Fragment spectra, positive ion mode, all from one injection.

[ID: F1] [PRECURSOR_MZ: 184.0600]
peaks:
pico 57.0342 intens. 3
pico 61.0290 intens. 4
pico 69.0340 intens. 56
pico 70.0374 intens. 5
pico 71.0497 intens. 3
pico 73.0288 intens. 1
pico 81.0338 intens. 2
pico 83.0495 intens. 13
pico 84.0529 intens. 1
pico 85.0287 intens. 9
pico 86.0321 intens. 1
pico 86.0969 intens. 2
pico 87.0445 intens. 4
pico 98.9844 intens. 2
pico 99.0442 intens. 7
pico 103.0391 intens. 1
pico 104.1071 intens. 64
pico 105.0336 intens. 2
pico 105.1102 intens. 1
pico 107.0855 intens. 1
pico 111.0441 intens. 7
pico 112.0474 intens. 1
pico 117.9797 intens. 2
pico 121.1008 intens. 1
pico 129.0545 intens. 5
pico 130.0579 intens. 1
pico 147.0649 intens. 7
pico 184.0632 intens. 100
Low-mass fragments fit 129.0545 C6H9O3+, 111.0441 C6H7O2+, 99.0442 C5H7O2+, 87.0445 C4H7O2+, 85.0287 C4H5O2+, 83.0495 C5H7O+, 69.0340 C4H5O+, 61.0290 C2H5O2+, 57.0342 C3H5O+. Formula: undetermined. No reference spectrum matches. Observed at 2.0 min.

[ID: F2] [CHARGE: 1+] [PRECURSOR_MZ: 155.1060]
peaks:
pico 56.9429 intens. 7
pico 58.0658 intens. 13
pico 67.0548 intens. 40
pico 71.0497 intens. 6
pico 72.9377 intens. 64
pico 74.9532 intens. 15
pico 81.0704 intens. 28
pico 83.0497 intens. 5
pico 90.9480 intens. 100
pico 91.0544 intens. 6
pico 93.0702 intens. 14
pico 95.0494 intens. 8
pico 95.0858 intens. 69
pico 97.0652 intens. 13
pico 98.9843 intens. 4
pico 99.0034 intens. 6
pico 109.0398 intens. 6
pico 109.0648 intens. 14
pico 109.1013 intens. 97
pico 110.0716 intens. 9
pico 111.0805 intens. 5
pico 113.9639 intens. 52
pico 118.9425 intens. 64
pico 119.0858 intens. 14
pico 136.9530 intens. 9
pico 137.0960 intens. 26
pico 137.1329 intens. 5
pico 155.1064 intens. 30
C9H15O2+; most likely C9H14O2 as [M+H]+. No structure assigned. (p = 0.84). Observed at 2.1 min.
Peak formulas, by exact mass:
- 67.0548 = C5H7+ (C4H8O2 lost)
- 71.0497 = C4H7O+ (C5H8O lost)
- 81.0704 = C6H9+ (C3H6O2 lost)
- 83.0497 = C5H7O+ (C4H8O lost)
- 91.0544 = C7H7+ (C2H8O2 lost)
- 93.0702 = C7H9+ (C2H6O2 lost)
- 95.0494 = C6H7O+ (C3H8O lost)
- 95.0858 = C7H11+ (C2H4O2 lost)
- 97.0652 = C6H9O+ (C3H6O lost)
- 109.0648 = C7H9O+ (C2H6O lost)
- 109.1013 = C8H13+ (CH2O2 lost)
- 111.0805 = C7H11O+ (C2H4O lost)
- 119.0858 = C9H11+ (2 H2O lost)
- 137.0960 = C9H13O+ (H2O lost)
- 155.1064 = C9H15O2+ precursor

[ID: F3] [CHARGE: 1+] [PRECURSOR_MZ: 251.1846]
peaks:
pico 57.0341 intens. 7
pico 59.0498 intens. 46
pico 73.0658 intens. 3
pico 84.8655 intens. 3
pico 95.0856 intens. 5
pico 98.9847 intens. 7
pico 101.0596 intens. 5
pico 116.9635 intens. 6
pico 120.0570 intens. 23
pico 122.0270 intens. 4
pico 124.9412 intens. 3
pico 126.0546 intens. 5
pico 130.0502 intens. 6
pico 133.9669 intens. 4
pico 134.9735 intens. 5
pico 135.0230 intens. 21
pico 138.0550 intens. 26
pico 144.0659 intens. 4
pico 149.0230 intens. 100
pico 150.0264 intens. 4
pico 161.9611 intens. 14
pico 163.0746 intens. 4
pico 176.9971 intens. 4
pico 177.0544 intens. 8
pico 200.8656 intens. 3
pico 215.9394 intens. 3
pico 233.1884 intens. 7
Low-mass fragments fit 59.0498 C3H7O+. Formula: undetermined. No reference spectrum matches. Observed at 2.0 min.

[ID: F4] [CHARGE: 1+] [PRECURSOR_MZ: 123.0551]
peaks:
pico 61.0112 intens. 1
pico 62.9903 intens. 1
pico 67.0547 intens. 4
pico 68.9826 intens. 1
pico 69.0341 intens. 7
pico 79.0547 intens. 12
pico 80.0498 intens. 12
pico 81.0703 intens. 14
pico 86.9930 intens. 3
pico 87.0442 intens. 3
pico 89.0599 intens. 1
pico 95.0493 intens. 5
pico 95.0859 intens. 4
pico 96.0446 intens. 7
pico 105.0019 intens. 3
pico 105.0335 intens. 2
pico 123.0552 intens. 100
C6H7N2O+; most likely C6H6N2O as [M+H]+. No structure assigned. Observed at 2.0 min.

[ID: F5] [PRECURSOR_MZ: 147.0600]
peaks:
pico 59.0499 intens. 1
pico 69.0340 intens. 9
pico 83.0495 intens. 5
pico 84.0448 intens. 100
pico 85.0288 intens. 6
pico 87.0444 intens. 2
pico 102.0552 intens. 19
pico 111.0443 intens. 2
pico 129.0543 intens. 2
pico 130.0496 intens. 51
Low-mass fragments fit 84.0448 C4H6NO+, 69.0340 C4H5O+. Formula: undetermined. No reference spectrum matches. Observed at 1.9 min.

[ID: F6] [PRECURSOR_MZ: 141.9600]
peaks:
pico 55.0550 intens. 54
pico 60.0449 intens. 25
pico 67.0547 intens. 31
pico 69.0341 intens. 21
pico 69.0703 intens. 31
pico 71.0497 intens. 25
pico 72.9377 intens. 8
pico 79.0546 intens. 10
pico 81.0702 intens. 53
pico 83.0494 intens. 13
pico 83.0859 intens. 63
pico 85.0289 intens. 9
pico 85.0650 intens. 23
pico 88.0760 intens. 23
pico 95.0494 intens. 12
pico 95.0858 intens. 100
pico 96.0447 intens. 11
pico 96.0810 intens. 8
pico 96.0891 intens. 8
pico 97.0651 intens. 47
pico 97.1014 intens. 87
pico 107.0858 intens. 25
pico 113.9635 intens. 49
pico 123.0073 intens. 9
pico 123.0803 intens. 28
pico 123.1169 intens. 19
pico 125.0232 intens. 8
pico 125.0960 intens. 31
Formula: undetermined. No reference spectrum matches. Observed at 2.0 min.

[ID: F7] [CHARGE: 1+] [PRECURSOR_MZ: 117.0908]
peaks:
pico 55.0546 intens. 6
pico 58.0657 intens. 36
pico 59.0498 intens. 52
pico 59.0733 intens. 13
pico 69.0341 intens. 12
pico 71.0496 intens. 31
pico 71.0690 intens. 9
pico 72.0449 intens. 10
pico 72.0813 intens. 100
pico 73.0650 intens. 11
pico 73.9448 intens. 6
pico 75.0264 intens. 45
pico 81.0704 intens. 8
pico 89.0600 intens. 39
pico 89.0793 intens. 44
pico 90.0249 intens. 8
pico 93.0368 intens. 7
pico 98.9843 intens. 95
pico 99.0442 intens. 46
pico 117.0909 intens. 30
Best ion formula, uncertain: C6H13O2+. Some main peaks are unassigned, so the spectrum may be mixed. Observed at 2.0 min.

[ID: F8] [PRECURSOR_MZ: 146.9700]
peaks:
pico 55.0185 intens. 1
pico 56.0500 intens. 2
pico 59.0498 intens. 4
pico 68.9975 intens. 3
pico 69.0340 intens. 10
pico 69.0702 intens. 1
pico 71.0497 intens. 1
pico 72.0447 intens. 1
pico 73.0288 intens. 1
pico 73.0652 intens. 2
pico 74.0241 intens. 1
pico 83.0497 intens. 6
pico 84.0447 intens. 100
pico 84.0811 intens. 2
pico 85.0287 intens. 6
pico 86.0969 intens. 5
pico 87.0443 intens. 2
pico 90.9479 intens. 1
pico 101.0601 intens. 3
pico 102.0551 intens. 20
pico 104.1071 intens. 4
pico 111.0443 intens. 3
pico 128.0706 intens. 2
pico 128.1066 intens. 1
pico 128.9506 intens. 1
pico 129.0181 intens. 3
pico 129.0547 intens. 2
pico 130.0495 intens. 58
Formula: undetermined. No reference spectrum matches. Observed at 2.0 min.

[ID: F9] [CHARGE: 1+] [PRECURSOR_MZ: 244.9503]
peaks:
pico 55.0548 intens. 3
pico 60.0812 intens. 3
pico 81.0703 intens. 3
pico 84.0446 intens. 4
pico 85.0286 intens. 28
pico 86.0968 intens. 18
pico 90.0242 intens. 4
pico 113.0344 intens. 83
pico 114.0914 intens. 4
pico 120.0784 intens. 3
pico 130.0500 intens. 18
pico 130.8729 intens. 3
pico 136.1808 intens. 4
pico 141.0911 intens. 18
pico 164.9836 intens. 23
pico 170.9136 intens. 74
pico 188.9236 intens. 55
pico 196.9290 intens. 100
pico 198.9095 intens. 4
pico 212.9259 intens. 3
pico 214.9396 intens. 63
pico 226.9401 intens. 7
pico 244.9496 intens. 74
Reads as inorganic or metal-containing ion. (p = 0.80). Observed at 2.1 min.

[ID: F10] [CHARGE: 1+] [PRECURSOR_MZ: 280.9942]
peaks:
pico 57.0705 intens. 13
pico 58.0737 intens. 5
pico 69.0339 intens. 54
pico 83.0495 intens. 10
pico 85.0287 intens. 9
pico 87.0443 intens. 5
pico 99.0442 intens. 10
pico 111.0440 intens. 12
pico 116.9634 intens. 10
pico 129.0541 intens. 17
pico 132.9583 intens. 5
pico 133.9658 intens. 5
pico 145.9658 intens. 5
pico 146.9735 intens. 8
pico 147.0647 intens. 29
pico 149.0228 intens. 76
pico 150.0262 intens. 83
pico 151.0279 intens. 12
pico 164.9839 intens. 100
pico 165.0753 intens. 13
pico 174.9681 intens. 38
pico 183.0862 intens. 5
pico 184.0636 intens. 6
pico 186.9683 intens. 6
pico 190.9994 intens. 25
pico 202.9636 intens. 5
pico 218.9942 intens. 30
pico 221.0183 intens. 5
Reads as inorganic or metal-containing ion. A better scan would help confirm this. (p = 0.78). Observed at 2.0 min.

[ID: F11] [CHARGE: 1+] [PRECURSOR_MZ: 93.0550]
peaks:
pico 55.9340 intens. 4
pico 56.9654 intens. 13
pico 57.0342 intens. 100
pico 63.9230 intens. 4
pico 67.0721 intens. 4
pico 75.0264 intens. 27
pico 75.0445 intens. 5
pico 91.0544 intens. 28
Neutral losses: 2 H2O to 57.0342. Low-mass fragments fit 75.0445 C3H7O2+. Formula: undetermined. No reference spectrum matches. Observed at 2.0 min.

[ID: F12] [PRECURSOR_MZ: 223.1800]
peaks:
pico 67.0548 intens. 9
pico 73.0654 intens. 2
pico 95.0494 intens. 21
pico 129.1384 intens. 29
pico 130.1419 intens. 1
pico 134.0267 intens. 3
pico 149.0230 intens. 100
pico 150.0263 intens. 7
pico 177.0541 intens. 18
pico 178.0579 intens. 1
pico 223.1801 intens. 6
Composition C13H23N2O+; not identified further. A better scan would help confirm this. Some main peaks are unassigned, so the spectrum may be mixed. Observed at 1.9 min.

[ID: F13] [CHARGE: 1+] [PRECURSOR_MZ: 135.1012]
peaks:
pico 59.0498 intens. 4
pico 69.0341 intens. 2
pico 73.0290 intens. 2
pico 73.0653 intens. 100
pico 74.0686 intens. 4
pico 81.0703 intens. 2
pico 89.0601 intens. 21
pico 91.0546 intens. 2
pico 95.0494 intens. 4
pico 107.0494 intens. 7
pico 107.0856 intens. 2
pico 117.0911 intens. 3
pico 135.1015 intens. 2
[M+H]+ of C6H14O3, probably 2-(2-Ethoxyethoxy)ethanol, CCOCCOCCO. Likely class: Organooxygen compounds. (p = 0.80). Observed at 1.9 min.
Structure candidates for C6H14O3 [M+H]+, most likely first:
- 2-(2-Ethoxyethoxy)ethanol, CCOCCOCCO: 0.80
- not listed: 0.20
Peak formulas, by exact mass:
- 73.0653 = C4H9O+ (piece *CCOCC)
- 89.0601 = C4H9O2+ (C2H6O lost)
- 135.1015 = C6H15O3+ precursor

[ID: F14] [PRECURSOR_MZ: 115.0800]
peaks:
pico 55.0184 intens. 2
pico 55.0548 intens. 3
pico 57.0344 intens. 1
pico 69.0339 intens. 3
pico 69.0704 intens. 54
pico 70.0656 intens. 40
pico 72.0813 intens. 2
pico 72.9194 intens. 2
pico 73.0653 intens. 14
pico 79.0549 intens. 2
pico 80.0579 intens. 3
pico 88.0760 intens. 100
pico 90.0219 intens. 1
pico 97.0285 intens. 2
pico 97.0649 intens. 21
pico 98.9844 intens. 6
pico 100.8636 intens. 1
Formula: undetermined. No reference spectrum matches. Observed at 2.0 min.

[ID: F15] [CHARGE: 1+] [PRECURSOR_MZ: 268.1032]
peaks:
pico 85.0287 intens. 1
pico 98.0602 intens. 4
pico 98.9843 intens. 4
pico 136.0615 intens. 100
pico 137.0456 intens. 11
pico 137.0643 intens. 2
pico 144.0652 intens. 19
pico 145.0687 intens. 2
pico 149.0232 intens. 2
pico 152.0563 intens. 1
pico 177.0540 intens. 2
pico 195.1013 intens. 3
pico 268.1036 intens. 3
[M+H]+ of C10H13N5O4, probably Adenosine, Nc1ncnc2c1ncn2C1OC(CO)C(O)C1O. (p = 0.80). Observed at 1.9 min.
Structure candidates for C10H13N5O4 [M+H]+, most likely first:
- Adenosine, Nc1ncnc2c1ncn2C1OC(CO)C(O)C1O: 0.80
- not listed: 0.20
Peak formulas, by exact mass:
- 98.0602 = C5H8NO+ (C5H6N4O3 lost)
- 136.0615 = C5H6N5+ protonated adenine
- 137.0456 = C5H5N4O+ (C5H9NO3 lost)
- 144.0652 = C6H10NO3+ (C4H4N4O lost)
- 268.1036 = C10H14N5O4+ precursor

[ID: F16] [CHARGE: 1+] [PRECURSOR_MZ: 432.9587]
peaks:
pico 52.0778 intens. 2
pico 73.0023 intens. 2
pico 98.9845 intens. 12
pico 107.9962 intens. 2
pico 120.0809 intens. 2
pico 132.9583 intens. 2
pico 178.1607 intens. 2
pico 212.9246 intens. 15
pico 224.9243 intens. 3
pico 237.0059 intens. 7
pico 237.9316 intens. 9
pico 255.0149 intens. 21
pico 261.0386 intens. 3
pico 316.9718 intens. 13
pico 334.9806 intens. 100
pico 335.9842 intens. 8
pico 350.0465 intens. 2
Reads as inorganic or metal-containing ion. (p = 0.80). Observed at 2.1 min.

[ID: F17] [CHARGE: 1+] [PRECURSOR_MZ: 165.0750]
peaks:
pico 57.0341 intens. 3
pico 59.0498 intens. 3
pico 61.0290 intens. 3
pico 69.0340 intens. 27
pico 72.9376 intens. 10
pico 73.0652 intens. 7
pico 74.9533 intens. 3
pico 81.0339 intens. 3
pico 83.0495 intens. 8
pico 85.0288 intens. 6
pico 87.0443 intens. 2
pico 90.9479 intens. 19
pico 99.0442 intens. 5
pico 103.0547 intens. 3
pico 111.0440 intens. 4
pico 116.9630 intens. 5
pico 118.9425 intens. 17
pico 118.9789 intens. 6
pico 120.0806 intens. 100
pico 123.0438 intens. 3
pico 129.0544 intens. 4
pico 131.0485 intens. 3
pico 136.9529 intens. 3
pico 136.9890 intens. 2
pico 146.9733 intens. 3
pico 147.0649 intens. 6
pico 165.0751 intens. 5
Low-mass fragments fit 73.0652 C4H9O+. Formula: undetermined. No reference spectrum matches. Observed at 2.0 min.

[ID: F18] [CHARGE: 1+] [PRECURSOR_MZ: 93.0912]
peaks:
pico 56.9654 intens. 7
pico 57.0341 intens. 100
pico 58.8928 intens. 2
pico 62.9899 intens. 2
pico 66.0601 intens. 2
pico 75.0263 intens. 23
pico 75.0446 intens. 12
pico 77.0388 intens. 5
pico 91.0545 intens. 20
Formula: undetermined. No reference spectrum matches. Observed at 1.9 min.

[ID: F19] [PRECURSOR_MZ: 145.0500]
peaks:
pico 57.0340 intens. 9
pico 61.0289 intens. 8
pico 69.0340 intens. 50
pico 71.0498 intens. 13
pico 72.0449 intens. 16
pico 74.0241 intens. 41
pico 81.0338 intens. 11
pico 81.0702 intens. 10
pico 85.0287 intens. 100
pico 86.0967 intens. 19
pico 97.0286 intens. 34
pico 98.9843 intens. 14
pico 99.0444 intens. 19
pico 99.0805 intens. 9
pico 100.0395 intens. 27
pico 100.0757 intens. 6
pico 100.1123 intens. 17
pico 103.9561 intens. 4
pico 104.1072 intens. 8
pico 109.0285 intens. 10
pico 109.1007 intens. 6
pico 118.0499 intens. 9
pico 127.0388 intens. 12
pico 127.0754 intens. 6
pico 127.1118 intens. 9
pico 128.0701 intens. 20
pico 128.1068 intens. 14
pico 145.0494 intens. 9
Neutral losses: H2O to 127.0388, CH2O2 to 99.0444, C2H4O2 to 85.0287, C2H2O3 to 71.0498. Low-mass fragments fit 127.0388 C6H7O3+, 100.0395 C4H6NO2+, 99.0444 C5H7O2+, 97.0286 C5H5O2+, 85.0287 C4H5O2+, 81.0338 C5H5O+, 74.0241 C2H4NO2+, 72.0449 C3H6NO+, 71.0498 C4H7O+, 69.0340 C4H5O+, 61.0289 C2H5O2+, 57.0340 C3H5O+. Formula: undetermined. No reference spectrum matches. Observed at 2.0 min.

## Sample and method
Organisms in the study include: Bacteria, Fungi
Mass spectrometer: Q Exactive Plus
Study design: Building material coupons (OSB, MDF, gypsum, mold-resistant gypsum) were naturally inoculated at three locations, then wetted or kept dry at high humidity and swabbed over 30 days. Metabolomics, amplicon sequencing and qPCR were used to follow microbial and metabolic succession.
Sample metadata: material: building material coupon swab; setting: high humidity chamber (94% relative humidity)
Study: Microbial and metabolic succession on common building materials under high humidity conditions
Tags: metabolomics, built environment
Accession: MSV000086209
